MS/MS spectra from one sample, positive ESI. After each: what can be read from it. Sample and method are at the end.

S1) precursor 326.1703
mass_to_charge 95.061; height 20; label C5H7N2+ / mass_to_charge 110.072; height 52; label C5H8N3+ / mass_to_charge 124.087; height 33; label C6H10N3+ / mass_to_charge 138.102; height 31; label C7H12N3+ / mass_to_charge 156.077; height 100; label C6H10N3O2+ / mass_to_charge 163.039; height 12; label C9H7O3+ / mass_to_charge 168.079; height 10 / mass_to_charge 170.120; height 13 / mass_to_charge 213.123; height 16; label C10H17N2O3+ / mass_to_charge 326.174; height 25; label C15H24N3O5+ (precursor)
What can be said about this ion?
C15H24N3O5+; most likely C15H23N3O5 as [M+H]+. No structure assigned. Class: Carboxylic acids and derivatives. (p = 0.85). Eluted at 1.1 min.
Candidates for C15H23N3O5 [M+H]+, with the chance of each: O=C(O)CCCCCCCC(=O)NC(Cc1cnc[nH]1)C(=O)O (in silico) (0.13) | something else (0.87)

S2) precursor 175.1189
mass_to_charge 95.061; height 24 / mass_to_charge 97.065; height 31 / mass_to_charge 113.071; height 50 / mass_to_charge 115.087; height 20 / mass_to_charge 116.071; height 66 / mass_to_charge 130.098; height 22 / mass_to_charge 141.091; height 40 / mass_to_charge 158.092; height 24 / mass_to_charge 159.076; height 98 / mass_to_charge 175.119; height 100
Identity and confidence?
C6H15N4O2+; most likely C6H14N4O2 as [M+H]+. No structure assigned. Eluted at 1.1 min.

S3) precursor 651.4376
mass_to_charge 140.070; height 4 / mass_to_charge 146.060; height 15; label C9H8NO+ / mass_to_charge 159.093; height 4 / mass_to_charge 188.070; height 100; label C11H10NO2+ / mass_to_charge 205.097; height 38; label C11H13N2O2+ / mass_to_charge 261.059; height 6 / mass_to_charge 447.142; height 7
Annotation?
Best ion formula, uncertain: C39H59N2O6+. (p = 0.60). Eluted at 1.1 min.

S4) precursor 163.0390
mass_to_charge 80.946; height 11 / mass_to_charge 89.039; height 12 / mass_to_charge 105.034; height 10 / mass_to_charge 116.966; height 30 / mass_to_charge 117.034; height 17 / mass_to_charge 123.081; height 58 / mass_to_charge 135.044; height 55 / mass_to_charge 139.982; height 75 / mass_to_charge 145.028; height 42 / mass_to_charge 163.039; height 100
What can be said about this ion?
C9H7O3+; most likely C9H6O3 as [M+H]+. No structure assigned. Eluted at 1.2 min.

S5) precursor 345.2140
mass_to_charge 86.097; height 90; label C5H12N+ / mass_to_charge 89.061; height 17 / mass_to_charge 116.071; height 24; label C5H10NO2+ / mass_to_charge 172.060; height 27; label C7H10NO4+ / mass_to_charge 175.119; height 100; label C6H15N4O2+ / mass_to_charge 193.052; height 18 / mass_to_charge 199.180; height 30; label C11H23N2O+ / mass_to_charge 201.123; height 18; label C9H17N2O3+ / mass_to_charge 229.118; height 31; label C10H17N2O4+ / mass_to_charge 345.214; height 59; label C15H29N4O5+ (precursor)
What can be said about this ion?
Best ion formula, uncertain: C15H29N4O5+. The call may need more than this one scan. (p = 0.60). Eluted at 1.4 min.

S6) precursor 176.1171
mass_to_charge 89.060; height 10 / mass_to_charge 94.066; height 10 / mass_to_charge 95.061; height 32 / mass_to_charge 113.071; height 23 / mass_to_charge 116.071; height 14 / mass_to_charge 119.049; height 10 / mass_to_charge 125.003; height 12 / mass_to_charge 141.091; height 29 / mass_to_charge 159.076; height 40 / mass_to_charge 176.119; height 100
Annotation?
C10H14N3+; most likely C10H13N3 as [M+H]+. No structure assigned. Eluted at 1.4 min.

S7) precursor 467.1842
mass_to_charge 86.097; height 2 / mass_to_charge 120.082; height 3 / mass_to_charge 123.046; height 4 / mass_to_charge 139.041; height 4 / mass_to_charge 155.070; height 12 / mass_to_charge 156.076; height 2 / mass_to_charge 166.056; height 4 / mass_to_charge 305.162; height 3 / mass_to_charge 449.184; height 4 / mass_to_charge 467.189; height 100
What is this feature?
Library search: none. No confident formula. Low-mass fragments fit 86.097 C5H12N+. Possible markers: 86.097 (leucine or isoleucine immonium). Eluted at 1.5 min.

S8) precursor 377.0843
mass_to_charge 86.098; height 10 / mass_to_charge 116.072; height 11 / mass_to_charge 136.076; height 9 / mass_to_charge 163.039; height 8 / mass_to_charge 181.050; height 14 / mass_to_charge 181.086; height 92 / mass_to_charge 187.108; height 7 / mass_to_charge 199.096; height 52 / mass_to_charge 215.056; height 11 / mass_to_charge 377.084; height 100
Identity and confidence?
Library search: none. No confident formula. Low-mass fragments fit 136.076 C8H10NO+. Eluted at 1.5 min.

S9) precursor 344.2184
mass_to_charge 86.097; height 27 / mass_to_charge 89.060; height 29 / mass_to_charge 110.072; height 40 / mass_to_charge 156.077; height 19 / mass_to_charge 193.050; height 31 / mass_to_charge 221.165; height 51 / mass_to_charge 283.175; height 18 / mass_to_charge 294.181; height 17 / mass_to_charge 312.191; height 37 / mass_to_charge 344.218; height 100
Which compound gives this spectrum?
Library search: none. Ranked ion formulas (unconfirmed): C16H30N3O5+ (77% of fragment height). Low-mass fragments fit 156.077 C6H10N3O2+, 89.060 C4H9O2+, 86.097 C5H12N+. Possible markers: 89.060 (polyethylene glycol unit), 86.097 (leucine or isoleucine immonium). Eluted at 1.5 min.

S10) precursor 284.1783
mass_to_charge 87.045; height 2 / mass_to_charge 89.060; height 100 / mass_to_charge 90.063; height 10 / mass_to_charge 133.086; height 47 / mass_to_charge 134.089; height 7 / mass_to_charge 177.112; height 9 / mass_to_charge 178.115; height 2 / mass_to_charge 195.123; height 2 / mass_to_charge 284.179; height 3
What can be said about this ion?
Likely Hexaethylene glycol, OCCOCCOCCOCCOCCOCCO (C12H26O7, [M+H]+). The selected precursor is its M+1 isotope peak. (p = 0.81). Eluted at 1.6 min.

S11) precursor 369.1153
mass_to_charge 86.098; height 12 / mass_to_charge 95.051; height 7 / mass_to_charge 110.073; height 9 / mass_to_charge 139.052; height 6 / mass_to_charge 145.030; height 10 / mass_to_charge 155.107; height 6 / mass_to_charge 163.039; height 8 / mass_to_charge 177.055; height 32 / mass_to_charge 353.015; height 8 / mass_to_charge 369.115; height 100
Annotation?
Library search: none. No confident formula. Eluted at 1.7 min.

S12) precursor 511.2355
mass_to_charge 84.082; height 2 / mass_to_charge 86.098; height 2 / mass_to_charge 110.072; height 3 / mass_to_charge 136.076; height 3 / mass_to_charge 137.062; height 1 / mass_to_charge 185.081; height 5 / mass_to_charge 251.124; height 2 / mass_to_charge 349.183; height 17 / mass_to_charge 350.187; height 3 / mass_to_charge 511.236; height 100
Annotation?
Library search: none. No confident formula. Losses from the precursor: C6H10O5 to 349.183. Low-mass fragments fit 136.076 C8H10NO+. Possible markers: 136.076 (tyrosine immonium). Eluted at 1.7 min.

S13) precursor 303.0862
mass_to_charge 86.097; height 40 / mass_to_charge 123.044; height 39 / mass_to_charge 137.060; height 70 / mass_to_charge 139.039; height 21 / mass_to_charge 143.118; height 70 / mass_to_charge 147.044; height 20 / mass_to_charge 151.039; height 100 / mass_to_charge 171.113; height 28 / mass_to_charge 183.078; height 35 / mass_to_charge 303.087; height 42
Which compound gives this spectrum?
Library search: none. No confident formula. Low-mass fragments fit 86.097 C5H12N+. Possible markers: 86.097 (leucine or isoleucine immonium). Eluted at 1.9 min.

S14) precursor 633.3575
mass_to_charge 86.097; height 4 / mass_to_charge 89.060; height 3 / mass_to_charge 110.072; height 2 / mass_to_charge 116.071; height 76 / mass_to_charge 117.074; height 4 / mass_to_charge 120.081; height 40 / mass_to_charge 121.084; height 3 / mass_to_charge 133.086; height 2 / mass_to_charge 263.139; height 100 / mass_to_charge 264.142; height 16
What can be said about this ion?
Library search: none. No confident formula. Low-mass fragments fit 120.081 C8H10N+, 116.071 C5H10NO2+. Possible markers: 120.081 (phenylalanine immonium). Eluted at 2.0 min.

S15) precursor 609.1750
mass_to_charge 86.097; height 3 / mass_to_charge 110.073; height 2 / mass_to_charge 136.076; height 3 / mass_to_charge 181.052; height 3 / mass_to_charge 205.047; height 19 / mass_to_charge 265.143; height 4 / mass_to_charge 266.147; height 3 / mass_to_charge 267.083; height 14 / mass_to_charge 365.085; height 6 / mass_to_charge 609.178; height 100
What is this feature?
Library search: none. No confident formula. Low-mass fragments fit 86.097 C5H12N+. Eluted at 2.1 min.

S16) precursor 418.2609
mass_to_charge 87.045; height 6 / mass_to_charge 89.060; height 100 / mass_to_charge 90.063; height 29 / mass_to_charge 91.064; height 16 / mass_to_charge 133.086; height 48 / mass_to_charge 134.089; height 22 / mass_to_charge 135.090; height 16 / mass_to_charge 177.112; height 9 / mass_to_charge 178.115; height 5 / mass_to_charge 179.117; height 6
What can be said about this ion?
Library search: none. No confident formula. Low-mass fragments fit 89.060 C4H9O2+, 87.045 C4H7O2+. Possible markers: 89.060 (polyethylene glycol unit). Eluted at 2.2 min.

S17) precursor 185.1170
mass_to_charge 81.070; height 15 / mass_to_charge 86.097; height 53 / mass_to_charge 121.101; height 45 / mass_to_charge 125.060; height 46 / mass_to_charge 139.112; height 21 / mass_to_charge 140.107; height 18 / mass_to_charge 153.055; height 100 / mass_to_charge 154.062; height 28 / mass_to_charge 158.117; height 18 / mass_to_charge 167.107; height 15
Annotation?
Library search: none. No confident formula. Losses from the precursor: H2O to 167.107, CH2O2 to 139.112, CH2O2 + H2O to 121.101. Low-mass fragments fit 121.101 C9H13+, 81.070 C6H9+. Eluted at 2.3 min.

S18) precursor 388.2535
mass_to_charge 86.097; height 11 / mass_to_charge 89.060; height 100; label C4H9O2+ / mass_to_charge 123.044; height 9; label C7H7O2+ / mass_to_charge 133.086; height 72; label C6H13O3+ / mass_to_charge 177.112; height 23; label C8H17O4+ / mass_to_charge 191.143; height 7; label C13H19O+ / mass_to_charge 209.153; height 7; label C13H21O2+ / mass_to_charge 258.134; height 20 / mass_to_charge 303.086; height 7 / mass_to_charge 371.227; height 32; label C16H35O9+ (NH3 lost)
Annotation?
Tentatively Octaethylene glycol, OCCOCCOCCOCCOCCOCCOCCOCCO (C16H34O9, [M+NH4]+). (p = 0.60). Eluted at 2.3 min.
Candidates for C16H34O9 [M+NH4]+, with the chance of each: Octaethylene glycol, OCCOCCOCCOCCOCCOCCOCCOCCO (0.60) | something else (0.40)

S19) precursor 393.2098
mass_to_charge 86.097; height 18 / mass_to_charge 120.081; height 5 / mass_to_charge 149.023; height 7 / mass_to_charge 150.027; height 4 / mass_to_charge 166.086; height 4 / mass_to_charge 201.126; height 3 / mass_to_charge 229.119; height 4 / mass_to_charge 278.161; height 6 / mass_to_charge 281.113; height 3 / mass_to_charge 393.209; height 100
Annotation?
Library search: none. No confident formula. Low-mass fragments fit 120.081 C8H10N+, 86.097 C5H12N+. Possible markers: 120.081 (phenylalanine immonium), 86.097 (leucine or isoleucine immonium). Eluted at 2.4 min.

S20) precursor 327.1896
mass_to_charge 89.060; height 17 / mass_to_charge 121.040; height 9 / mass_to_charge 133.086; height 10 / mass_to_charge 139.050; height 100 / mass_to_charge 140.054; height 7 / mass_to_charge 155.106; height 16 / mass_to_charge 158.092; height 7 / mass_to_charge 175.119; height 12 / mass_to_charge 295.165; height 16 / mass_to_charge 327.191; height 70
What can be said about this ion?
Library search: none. No confident formula. Losses from the precursor: CH4O to 295.165. Low-mass fragments fit 139.050 C6H7N2O2+, 89.060 C4H9O2+. Possible markers: 89.060 (polyethylene glycol unit). Eluted at 2.5 min.

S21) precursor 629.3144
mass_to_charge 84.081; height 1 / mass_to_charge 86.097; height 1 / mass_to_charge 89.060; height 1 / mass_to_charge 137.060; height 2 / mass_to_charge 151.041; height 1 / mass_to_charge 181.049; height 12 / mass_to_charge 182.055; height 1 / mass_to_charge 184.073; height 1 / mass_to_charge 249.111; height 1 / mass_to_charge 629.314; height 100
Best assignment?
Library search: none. No confident formula. Low-mass fragments fit 89.060 C4H9O2+, 86.097 C5H12N+, 84.081 C5H10N+. Eluted at 2.5 min.

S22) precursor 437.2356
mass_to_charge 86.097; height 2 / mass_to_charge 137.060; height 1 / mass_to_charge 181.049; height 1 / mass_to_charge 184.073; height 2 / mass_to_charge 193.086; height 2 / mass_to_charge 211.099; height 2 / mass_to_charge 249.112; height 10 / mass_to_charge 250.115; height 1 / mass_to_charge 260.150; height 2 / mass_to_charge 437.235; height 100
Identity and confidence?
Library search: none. No confident formula. Low-mass fragments fit 86.097 C5H12N+. Eluted at 2.6 min.

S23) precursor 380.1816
mass_to_charge 89.060; height 2 / mass_to_charge 150.066; height 5; label C7H8N3O+ / mass_to_charge 225.110; height 3 / mass_to_charge 248.139; height 100; label C13H18N3O2+ from *n1ccc2ncc(CC(=O)CCCCC)n2c1=O / mass_to_charge 249.142; height 18 / mass_to_charge 363.179; height 3
Identity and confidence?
Likely CCCCCC(=O)Cc1cnc2ccn(C3OC(CO)C(O)C3O)c(=O)n12 (C18H25N3O6, [M+H]+). Class: Pyrimidine nucleosides. (p = 0.75). Eluted at 2.8 min.
Candidates for C18H25N3O6 [M+H]+, with the chance of each: CCCCCC(=O)Cc1cnc2ccn(C3OC(CO)C(O)C3O)c(=O)n12 (0.75) | something else (0.25)

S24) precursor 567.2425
mass_to_charge 149.096; height 5; label C10H13O+ / mass_to_charge 155.070; height 4; label C8H11O3+ / mass_to_charge 181.049; height 100; label C9H9O4+ / mass_to_charge 182.053; height 11 / mass_to_charge 184.073; height 4 / mass_to_charge 189.127; height 4 / mass_to_charge 199.060; height 8; label C9H11O5+ / mass_to_charge 207.138; height 8; label C13H19O2+ / mass_to_charge 325.091; height 5; label C15H17O8+ / mass_to_charge 343.102; height 4
What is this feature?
Best ion formula, uncertain: C28H39O12+. (p = 0.83). Eluted at 2.9 min.

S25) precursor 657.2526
mass_to_charge 140.047; height 3 / mass_to_charge 155.070; height 4; label C8H11O3+ / mass_to_charge 181.049; height 100; label C9H9O4+ / mass_to_charge 182.053; height 11 / mass_to_charge 199.060; height 6; label C9H11O5+ / mass_to_charge 279.138; height 2 / mass_to_charge 325.092; height 4; label C15H17O8+ / mass_to_charge 343.102; height 5; label C15H19O9+
Which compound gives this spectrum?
Best ion formula, uncertain: C34H41O13+. (p = 0.83). Eluted at 3.0 min.

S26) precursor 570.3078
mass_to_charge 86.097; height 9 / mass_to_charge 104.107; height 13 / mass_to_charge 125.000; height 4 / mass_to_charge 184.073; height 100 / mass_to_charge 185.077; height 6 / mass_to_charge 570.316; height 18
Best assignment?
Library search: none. No confident formula. Low-mass fragments fit 104.107 C5H14NO+, 86.097 C5H12N+. Eluted at 3.2 min.

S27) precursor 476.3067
mass_to_charge 87.045; height 7; label C4H7O2+ / mass_to_charge 89.060; height 100; label C4H9O2+ from *CCOCCO / mass_to_charge 95.086; height 7; label C7H11+ / mass_to_charge 99.045; height 9; label C5H7O2+ / mass_to_charge 107.086; height 8; label C8H11+ / mass_to_charge 125.096; height 15; label C8H13O+ / mass_to_charge 133.086; height 70; label C6H13O3+ from *CCOCCOCCO / mass_to_charge 177.112; height 20; label C8H17O4+ from *CCOCCOCCOCCO / mass_to_charge 377.269; height 8 / mass_to_charge 459.281; height 14; label C20H43O11+ (NH3 lost)
Identity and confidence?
Likely decaethylene glycol, OCCOCCOCCOCCOCCOCCOCCOCCOCCOCCO (C20H42O11, [M+NH4]+). (p = 0.85). Eluted at 3.2 min.
Candidates for C20H42O11 [M+NH4]+, with the chance of each: decaethylene glycol, OCCOCCOCCOCCOCCOCCOCCOCCOCCOCCO (0.85) | something else (0.15)

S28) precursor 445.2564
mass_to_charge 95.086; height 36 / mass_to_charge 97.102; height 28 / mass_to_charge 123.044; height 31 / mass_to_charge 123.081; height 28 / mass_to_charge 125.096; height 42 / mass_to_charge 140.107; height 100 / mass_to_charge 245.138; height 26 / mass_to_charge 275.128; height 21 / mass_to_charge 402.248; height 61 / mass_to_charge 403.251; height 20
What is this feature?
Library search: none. Ranked ion formulas (unconfirmed): C21H37N2O8+ (87% of fragment height). Low-mass fragments fit 97.102 C7H13+, 95.086 C7H11+. Eluted at 3.3 min.

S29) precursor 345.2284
mass_to_charge 83.086; height 100; label C6H11+ / mass_to_charge 93.070; height 51; label C7H9+ / mass_to_charge 97.102; height 54; label C7H13+ / mass_to_charge 107.086; height 65; label C8H11+ / mass_to_charge 111.081; height 66; label C7H11O+ / mass_to_charge 125.096; height 88; label C8H13O+ / mass_to_charge 155.107; height 50; label C9H15O2+ / mass_to_charge 211.169; height 67; label C13H23O2+ / mass_to_charge 293.210; height 62 / mass_to_charge 311.221; height 82
Which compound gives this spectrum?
Best ion formula, uncertain: C18H33O6+. Another ion of the same compound would help confirm this. (p = 0.80). Eluted at 3.4 min.

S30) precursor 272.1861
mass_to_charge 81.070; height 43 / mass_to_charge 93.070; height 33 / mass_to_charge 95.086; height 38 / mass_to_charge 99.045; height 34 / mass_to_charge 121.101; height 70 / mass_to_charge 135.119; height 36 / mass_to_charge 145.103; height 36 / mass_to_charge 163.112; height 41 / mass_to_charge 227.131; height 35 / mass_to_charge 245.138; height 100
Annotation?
Best ion formula, uncertain: C14H26NO4+. Eluted at 3.4 min.

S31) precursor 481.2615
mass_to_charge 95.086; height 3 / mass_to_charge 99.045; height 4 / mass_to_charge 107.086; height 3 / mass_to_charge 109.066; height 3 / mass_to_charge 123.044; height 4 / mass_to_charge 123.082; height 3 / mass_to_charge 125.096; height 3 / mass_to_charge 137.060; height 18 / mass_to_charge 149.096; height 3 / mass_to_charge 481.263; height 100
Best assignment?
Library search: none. No confident formula. Low-mass fragments fit 107.086 C8H11+, 99.045 C5H7O2+, 95.086 C7H11+. Eluted at 3.5 min.

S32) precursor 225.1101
mass_to_charge 95.050; height 21; label C6H7O+ / mass_to_charge 99.044; height 22; label C5H7O2+ / mass_to_charge 107.086; height 22; label C8H11+ / mass_to_charge 109.101; height 25; label C8H13+ / mass_to_charge 121.101; height 32; label C9H13+ / mass_to_charge 123.081; height 22; label C8H11O+ / mass_to_charge 125.096; height 28; label C8H13O+ / mass_to_charge 167.070; height 34 / mass_to_charge 207.138; height 29 / mass_to_charge 225.110; height 100; label C10H18NaO4+ (precursor)
What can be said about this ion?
Best ion formula, uncertain: C10H18NaO4+. (p = 0.59). Eluted at 3.6 min.

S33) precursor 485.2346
mass_to_charge 97.102; height 10; label C7H13+ / mass_to_charge 107.086; height 9; label C8H11+ / mass_to_charge 125.096; height 20; label C8H13O+ / mass_to_charge 189.115; height 9 / mass_to_charge 211.094; height 10; label C9H16NaO4+ / mass_to_charge 241.105; height 10; label C10H18NaO5+ / mass_to_charge 325.143; height 31 / mass_to_charge 423.235; height 9; label C21H36NaO7+ (CH2O3 lost) / mass_to_charge 439.231; height 14; label C21H36NaO8+ (CH2O2 lost) / mass_to_charge 485.235; height 100; label C22H38NaO10+ (precursor)
Annotation?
Best ion formula, uncertain: C22H38NaO10+. Another ion of the same compound would help confirm this. (p = 0.66). Eluted at 3.8 min.

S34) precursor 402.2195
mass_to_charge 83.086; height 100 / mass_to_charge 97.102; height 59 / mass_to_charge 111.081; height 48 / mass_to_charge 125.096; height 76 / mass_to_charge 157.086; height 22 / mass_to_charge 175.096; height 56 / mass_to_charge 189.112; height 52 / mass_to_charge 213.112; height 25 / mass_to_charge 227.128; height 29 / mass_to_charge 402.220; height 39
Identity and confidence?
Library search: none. No confident formula. Low-mass fragments fit 111.081 C7H11O+, 97.102 C7H13+, 83.086 C6H11+. Eluted at 3.8 min.

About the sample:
Listed for the study as a whole: Homo sapiens, environmental samples
MS platform: Orbitrap (Q-Exactive)
Study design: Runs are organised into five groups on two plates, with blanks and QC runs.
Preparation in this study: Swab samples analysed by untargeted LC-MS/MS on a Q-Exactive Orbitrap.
Material: swab
Accession: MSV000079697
